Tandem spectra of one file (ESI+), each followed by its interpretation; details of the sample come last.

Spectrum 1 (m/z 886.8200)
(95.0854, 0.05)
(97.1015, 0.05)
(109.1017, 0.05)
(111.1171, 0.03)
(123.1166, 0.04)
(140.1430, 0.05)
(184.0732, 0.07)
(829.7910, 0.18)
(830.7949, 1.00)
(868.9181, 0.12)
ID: By mass alone: 140.1430 C9H18N+, 97.1015 C7H13+. No confident formula. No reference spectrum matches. tR 72.3 min.

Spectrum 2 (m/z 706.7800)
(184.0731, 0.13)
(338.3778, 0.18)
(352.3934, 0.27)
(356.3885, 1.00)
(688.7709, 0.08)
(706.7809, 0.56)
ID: Ranked ion formulas (unconfirmed): C48H100NO+ (score 0.79, explains 86%). Under C48H100NO+: fragment formulas: 688.7709 C48H98N+, 356.3885 C23H50NO+, 352.3934 C24H50N+, 338.3778 C23H48N+. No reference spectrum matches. tR 72.4 min.

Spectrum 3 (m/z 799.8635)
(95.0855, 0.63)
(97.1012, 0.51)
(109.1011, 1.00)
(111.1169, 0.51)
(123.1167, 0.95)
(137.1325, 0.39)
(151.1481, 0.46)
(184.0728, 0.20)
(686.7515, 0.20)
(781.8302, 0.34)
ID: By mass alone: 151.1481 C11H19+, 137.1325 C10H17+, 123.1167 C9H15+, 111.1169 C8H15+, 109.1011 C8H13+, 97.1012 C7H13+, 95.0855 C7H11+. No confident formula. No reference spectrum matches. tR 72.4 min.

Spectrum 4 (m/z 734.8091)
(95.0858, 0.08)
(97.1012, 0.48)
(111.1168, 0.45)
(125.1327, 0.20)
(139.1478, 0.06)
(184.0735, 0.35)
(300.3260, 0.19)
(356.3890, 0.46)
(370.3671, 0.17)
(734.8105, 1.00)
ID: Ranked ion formulas (unconfirmed): C50H104NO+ (score 0.51, explains 63%). Under C50H104NO+: assigned ions: 356.3890 C23H50NO+, 300.3260 C19H42NO+, 139.1478 C10H19+, 125.1327 C9H17+, 111.1168 C8H15+, 97.1012 C7H13+, 95.0858 C7H11+. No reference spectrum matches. tR 72.4 min.

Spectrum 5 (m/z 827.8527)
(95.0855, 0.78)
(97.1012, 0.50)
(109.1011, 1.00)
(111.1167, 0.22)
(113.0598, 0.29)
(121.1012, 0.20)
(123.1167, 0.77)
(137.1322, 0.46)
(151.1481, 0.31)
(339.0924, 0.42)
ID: By mass alone: 151.1481 C11H19+, 137.1322 C10H17+, 123.1167 C9H15+, 121.1012 C9H13+, 111.1167 C8H15+, 109.1011 C8H13+, 97.1012 C7H13+, 95.0855 C7H11+. No confident formula. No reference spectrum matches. tR 72.4 min.

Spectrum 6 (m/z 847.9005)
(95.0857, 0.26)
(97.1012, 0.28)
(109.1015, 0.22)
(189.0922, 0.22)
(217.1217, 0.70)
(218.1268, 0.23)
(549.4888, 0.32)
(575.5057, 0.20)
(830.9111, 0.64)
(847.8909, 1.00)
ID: By mass alone: 109.1015 C8H13+, 97.1012 C7H13+, 95.0857 C7H11+. No confident formula. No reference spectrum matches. tR 72.4 min.

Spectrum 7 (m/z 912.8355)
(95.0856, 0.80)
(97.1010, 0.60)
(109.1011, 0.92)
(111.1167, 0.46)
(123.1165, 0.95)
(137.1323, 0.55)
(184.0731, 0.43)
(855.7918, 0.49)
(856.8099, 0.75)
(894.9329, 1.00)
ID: By mass alone: 137.1323 C10H17+, 123.1165 C9H15+, 111.1167 C8H15+, 109.1011 C8H13+, 97.1010 C7H13+, 95.0856 C7H11+. No confident formula. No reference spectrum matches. tR 72.5 min.

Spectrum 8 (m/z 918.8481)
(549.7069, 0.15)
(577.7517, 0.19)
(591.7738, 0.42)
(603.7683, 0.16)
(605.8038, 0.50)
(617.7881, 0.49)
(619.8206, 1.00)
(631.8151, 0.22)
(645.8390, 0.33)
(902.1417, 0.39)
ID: Best ion formula, uncertain: C58H112NO6+. tR 72.5 min.

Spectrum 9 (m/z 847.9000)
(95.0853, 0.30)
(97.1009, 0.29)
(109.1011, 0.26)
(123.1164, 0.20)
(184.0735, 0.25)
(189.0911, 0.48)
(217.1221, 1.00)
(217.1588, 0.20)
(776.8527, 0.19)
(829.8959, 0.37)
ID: Best ion formula, uncertain: C57H116NO2+. The selected precursor is its M+1 isotope peak. tR 72.5 min.

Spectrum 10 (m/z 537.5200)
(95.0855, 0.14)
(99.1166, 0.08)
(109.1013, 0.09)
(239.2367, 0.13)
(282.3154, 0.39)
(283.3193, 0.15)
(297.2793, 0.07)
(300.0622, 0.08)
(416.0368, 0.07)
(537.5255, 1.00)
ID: By mass alone: 109.1013 C8H13+, 99.1166 C7H15+, 95.0855 C7H11+. No confident formula. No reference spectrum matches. tR 72.6 min.

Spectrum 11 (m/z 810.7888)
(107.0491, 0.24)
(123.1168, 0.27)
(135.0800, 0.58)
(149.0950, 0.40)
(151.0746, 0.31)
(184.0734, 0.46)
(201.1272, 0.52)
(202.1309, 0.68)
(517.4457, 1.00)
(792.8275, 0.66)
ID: By mass alone: 123.1168 C9H15+. No confident formula. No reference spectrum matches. tR 72.6 min.

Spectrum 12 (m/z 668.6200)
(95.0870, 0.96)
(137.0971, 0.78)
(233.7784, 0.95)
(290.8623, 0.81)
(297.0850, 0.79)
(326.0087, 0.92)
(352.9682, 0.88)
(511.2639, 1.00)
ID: Best ion formula, uncertain: C41H82NO5+. tR 72.7 min.

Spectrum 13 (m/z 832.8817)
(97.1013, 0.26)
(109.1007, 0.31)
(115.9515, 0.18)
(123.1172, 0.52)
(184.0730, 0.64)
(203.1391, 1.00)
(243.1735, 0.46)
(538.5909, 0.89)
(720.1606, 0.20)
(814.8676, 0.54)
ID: By mass alone: 123.1172 C9H15+, 109.1007 C8H13+, 97.1013 C7H13+. No confident formula. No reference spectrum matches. tR 72.7 min.

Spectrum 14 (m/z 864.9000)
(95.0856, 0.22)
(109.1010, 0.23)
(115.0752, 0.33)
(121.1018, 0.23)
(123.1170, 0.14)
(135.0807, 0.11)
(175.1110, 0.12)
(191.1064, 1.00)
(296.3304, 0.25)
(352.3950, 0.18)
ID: By mass alone: 135.0807 C9H11O+, 123.1170 C9H15+, 121.1018 C9H13+, 109.1010 C8H13+, 95.0856 C7H11+. No confident formula. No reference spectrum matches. tR 72.8 min.

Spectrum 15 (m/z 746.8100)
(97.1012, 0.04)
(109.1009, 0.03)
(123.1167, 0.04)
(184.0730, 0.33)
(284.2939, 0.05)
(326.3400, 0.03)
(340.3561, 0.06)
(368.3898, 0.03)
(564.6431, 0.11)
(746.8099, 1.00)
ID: By mass alone: 123.1167 C9H15+, 109.1009 C8H13+, 97.1012 C7H13+. No confident formula. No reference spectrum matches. tR 72.8 min.

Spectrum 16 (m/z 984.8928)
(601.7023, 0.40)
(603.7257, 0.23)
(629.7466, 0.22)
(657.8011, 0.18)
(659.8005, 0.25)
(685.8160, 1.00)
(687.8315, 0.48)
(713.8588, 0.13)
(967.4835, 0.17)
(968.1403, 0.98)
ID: Best ion formula, uncertain: C63H118NO6+. tR 72.9 min.

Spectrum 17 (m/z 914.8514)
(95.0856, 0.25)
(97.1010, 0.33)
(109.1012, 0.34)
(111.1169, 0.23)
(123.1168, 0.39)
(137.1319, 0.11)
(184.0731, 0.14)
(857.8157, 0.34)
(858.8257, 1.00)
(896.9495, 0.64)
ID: Best ion formula, uncertain: C59H112NO5+. This scan alone may not settle the call. Confidence 0.75. tR 72.9 min.
Annotated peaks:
858.8257 C56H108NO4+ (C3H4O lost)
857.8157 C56H107NO4+•
184.0731 C9H12O4+•
137.1319 C10H17+
123.1168 C9H15+
111.1169 C8H15+
109.1012 C8H13+
97.1010 C7H13+
95.0856 C7H11+

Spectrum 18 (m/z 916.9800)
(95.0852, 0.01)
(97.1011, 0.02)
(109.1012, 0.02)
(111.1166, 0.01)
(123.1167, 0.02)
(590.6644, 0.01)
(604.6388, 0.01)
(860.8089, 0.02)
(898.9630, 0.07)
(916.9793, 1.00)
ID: By mass alone: 123.1167 C9H15+, 111.1166 C8H15+, 109.1012 C8H13+, 97.1011 C7H13+, 95.0852 C7H11+. No confident formula. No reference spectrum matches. tR 72.9 min.

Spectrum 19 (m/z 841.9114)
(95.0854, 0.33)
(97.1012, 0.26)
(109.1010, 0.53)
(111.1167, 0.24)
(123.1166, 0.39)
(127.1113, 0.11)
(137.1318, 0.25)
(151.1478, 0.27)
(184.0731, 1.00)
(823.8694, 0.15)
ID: By mass alone: 151.1478 C11H19+, 137.1318 C10H17+, 123.1166 C9H15+, 111.1167 C8H15+, 109.1010 C8H13+, 97.1012 C7H13+, 95.0854 C7H11+. No confident formula. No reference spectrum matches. tR 72.9 min.

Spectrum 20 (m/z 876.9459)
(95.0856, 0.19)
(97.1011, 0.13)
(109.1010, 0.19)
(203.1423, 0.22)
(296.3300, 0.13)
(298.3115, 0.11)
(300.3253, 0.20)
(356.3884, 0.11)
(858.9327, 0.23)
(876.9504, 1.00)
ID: By mass alone: 109.1010 C8H13+, 97.1011 C7H13+, 95.0856 C7H11+. No confident formula. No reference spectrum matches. tR 73.0 min.

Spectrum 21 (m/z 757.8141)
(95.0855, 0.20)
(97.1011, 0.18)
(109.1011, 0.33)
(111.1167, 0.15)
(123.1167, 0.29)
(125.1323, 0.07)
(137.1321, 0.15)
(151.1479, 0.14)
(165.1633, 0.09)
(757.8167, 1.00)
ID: Ranked ion formulas (unconfirmed): C53H105O+ (score 0.78, explains 86%). The first would be C53H104O as [M+H]+. Under C53H105O+: assigned ions: 165.1633 C12H21+, 151.1479 C11H19+, 137.1321 C10H17+, 125.1323 C9H17+, 123.1167 C9H15+, 111.1167 C8H15+, 109.1011 C8H13+, 97.1011 C7H13+, 95.0855 C7H11+. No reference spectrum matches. tR 73.0 min.

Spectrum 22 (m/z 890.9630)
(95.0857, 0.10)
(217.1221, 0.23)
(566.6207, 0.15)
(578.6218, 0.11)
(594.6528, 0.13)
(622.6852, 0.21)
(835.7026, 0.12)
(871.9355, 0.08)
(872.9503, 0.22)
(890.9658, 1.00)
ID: Neutral losses: H2O to 872.9503. By mass alone: 95.0857 C7H11+. No confident formula. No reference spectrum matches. tR 73.0 min.

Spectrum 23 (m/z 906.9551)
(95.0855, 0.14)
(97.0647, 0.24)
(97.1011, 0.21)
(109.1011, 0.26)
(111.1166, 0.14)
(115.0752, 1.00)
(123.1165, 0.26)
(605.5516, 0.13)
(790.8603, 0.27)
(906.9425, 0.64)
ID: By mass alone: 123.1165 C9H15+, 111.1166 C8H15+, 109.1011 C8H13+, 97.1011 C7H13+, 95.0855 C7H11+. No confident formula. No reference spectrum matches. tR 73.1 min.

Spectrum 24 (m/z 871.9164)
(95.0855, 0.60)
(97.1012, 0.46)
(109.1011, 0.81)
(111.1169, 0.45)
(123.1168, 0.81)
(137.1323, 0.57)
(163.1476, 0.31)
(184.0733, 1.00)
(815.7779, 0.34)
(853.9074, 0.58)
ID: Neutral losses: H2O to 853.9074. By mass alone: 163.1476 C12H19+, 137.1323 C10H17+, 123.1168 C9H15+, 111.1169 C8H15+, 109.1011 C8H13+, 97.1012 C7H13+, 95.0855 C7H11+. No confident formula. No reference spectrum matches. tR 73.1 min.

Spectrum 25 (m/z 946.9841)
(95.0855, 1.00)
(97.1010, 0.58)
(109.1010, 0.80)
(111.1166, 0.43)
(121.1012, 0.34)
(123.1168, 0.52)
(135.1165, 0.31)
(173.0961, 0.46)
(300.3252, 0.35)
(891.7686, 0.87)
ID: By mass alone: 135.1165 C10H15+, 123.1168 C9H15+, 121.1012 C9H13+, 111.1166 C8H15+, 109.1010 C8H13+, 97.1010 C7H13+, 95.0855 C7H11+. No confident formula. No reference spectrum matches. tR 73.1 min.

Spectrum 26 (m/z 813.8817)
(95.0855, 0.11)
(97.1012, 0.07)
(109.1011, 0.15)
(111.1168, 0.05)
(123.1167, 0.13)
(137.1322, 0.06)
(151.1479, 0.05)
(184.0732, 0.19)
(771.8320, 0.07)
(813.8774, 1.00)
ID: By mass alone: 151.1479 C11H19+, 137.1322 C10H17+, 123.1167 C9H15+, 111.1168 C8H15+, 109.1011 C8H13+, 97.1012 C7H13+, 95.0855 C7H11+. No confident formula. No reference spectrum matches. tR 73.1 min.

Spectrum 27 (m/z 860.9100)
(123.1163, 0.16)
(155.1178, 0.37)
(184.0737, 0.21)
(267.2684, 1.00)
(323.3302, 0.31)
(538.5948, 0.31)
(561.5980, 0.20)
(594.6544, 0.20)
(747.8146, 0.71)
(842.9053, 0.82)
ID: By mass alone: 123.1163 C9H15+. No confident formula. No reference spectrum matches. tR 73.1 min.

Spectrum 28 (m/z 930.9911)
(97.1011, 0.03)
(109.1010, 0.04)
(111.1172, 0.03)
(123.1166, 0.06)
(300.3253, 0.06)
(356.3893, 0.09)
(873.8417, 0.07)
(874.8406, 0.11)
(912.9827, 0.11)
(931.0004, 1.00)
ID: Neutral losses: H2O to 912.9827. By mass alone: 123.1166 C9H15+, 111.1172 C8H15+, 109.1010 C8H13+, 97.1011 C7H13+. No confident formula. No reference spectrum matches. tR 73.2 min.

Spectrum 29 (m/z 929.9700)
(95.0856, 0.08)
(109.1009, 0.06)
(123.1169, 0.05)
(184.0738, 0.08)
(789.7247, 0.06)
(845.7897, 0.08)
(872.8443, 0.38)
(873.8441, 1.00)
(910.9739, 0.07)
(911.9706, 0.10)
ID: By mass alone: 123.1169 C9H15+, 109.1009 C8H13+, 95.0856 C7H11+. No confident formula. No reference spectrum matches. tR 73.2 min.

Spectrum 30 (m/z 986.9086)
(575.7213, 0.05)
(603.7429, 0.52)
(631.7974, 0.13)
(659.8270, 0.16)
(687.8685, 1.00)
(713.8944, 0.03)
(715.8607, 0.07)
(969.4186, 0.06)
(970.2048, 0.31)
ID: Best ion formula, uncertain: C63H120NO6+. tR 73.3 min.

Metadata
Organism: Homo sapiens
Instrument: LTQ Orbitrap Velos
Preparation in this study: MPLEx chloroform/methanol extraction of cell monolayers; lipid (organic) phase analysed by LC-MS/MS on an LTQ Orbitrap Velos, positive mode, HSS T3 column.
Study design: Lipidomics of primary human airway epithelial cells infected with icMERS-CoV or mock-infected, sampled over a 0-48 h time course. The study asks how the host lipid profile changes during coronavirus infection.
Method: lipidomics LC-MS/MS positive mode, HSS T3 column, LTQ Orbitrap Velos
Treatment: mock infection
Material: primary human airway epithelial cells
Time: 24 h
Project: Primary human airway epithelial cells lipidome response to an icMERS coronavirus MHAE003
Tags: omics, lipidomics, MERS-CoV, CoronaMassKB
